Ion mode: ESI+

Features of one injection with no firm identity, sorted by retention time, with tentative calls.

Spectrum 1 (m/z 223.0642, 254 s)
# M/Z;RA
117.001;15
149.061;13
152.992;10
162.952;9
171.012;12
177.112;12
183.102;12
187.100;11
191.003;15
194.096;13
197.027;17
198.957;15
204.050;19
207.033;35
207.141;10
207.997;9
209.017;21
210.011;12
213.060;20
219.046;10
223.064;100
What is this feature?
Reads as siloxane background ion. A better scan would help confirm this.

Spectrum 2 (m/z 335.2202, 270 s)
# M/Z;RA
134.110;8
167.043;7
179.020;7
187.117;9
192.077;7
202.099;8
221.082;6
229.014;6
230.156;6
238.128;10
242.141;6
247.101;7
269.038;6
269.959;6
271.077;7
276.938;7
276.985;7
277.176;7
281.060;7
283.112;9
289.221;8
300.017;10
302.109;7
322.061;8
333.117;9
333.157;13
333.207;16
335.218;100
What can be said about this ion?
Ion formula probably C18H32NaO4+. A better scan would help confirm this.

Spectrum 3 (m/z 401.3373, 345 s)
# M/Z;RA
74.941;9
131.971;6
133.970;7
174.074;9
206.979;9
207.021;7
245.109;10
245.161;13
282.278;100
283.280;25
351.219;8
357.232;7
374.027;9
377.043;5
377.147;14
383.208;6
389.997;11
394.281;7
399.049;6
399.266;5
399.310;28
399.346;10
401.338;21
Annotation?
Ion formula probably C22H45N2O4+.
Candidates for C22H44N2O4 [M+H]+, with the chance of each: 0.34 CCCCCCCCCCCCCCCC(=O)NCCN(CCO)CC(=O)O; 0.66 not listed
Peak formulas, by exact mass: 401.338 precursor; 282.278 C18H36NO+

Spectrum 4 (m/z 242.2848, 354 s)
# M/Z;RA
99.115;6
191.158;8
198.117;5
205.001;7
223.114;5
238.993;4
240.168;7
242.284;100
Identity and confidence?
Ion formula C16H36N+; adduct and structure open. A better scan would help confirm this.

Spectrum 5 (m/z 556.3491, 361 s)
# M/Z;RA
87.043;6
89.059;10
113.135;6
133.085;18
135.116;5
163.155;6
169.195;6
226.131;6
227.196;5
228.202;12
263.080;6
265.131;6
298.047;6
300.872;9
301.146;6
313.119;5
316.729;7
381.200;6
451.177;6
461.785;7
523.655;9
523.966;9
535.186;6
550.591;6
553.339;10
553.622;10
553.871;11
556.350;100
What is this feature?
By mass alone: 169.195 C12H25+, 163.155 C6H19N4O+, 89.059 C4H9O2+. No formula scored well. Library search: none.

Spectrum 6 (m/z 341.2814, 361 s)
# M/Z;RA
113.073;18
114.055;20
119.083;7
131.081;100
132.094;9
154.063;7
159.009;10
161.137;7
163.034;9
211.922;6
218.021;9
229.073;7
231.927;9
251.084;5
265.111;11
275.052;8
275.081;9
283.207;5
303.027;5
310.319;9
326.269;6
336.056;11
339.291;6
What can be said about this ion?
C19H37N2O3+; most likely C19H36N2O3 as [M+H]+. No structure assigned. A better scan would help confirm this.
Candidates for C19H36N2O3 [M+H]+, with the chance of each: 0.13 CCCCCCCCCCCCCC(=O)NCCN1CCOC1=O (in silico); 0.87 not listed
Peak formulas, by exact mass: 131.081 C5H11N2O2+; 114.055 C5H8NO2+

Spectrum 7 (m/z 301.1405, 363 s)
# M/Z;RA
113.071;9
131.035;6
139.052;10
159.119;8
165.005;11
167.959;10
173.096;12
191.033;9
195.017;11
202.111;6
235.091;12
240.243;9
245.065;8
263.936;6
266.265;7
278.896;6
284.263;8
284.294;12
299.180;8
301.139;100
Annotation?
Ion formula probably C16H22NaO4+. A better scan would help confirm this.

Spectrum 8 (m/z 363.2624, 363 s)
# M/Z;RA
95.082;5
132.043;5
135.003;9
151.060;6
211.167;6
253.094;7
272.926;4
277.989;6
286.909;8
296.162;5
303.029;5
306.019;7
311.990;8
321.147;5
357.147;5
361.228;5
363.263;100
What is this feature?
Ion formula probably C19H36N2NaO3+. This ion alone may not settle the call.

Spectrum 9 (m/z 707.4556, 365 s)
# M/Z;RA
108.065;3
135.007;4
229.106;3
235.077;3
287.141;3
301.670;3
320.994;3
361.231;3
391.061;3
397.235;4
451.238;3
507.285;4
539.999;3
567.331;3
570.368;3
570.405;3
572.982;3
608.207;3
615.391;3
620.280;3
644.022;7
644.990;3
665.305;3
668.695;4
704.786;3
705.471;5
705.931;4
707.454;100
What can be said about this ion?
Ion formula probably C34H68NaO13+. A better scan would help confirm this.

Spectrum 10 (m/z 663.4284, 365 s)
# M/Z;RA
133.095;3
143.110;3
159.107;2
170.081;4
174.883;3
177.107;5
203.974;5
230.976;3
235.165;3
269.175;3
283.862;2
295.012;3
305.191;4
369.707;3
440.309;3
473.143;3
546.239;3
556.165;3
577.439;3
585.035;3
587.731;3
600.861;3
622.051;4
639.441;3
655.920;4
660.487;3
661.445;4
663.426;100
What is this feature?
Ion formula probably C32H64NaO12+. This ion alone may not settle the call.

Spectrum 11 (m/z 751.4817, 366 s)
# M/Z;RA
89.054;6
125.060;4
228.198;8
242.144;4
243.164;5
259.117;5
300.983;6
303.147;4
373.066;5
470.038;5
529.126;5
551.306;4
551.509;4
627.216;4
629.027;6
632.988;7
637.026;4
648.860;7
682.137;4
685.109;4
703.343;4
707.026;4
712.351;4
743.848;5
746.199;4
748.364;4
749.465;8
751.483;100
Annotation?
Ion formula probably C36H72NaO14+. A better scan would help confirm this.

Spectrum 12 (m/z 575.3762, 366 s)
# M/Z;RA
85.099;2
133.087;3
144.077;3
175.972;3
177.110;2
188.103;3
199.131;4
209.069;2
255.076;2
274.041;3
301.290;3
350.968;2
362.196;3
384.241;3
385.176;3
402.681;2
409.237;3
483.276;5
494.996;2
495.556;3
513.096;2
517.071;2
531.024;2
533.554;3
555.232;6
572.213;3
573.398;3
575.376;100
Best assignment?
Ion formula probably C28H56NaO10+. A better scan would help confirm this.

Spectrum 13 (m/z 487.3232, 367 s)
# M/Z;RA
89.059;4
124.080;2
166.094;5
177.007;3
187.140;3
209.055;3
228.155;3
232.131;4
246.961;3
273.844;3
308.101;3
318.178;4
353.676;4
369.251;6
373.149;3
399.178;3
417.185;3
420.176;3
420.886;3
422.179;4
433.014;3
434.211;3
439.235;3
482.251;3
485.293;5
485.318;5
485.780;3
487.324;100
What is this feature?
Ion formula probably C24H48NaO8+. This ion alone may not settle the call.

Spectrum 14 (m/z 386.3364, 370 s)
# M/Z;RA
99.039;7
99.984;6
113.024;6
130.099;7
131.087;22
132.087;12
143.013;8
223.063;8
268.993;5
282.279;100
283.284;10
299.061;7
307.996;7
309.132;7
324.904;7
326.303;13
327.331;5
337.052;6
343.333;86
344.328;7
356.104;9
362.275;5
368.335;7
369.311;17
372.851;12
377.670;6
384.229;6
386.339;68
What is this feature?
C21H44N3O3+; most likely C21H43N3O3 as [M+H]+. No structure assigned. A better scan would help confirm this.
Candidates for C21H43N3O3 [M+H]+, with the chance of each: 0.17 CCCCCCCCCCCCCCCC(=O)NCCN(CCO)C(N)=O (in silico); 0.83 not listed
Peak formulas, by exact mass: 386.339 precursor; 369.311 C21H41N2O3+ loss of NH3; 344.328 C19H42N3O2+ loss of C2H2O; 343.333 C20H43N2O2+ loss of HNCO; 282.279 C18H36NO+

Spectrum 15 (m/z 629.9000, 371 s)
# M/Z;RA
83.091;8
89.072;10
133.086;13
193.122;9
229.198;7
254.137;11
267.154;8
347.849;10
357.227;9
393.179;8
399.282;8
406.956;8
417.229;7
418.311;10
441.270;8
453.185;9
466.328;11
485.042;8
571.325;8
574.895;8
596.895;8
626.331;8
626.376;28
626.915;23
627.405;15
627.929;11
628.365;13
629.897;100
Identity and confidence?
By mass alone: 133.086 C6H13O3+. No formula scored well. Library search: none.
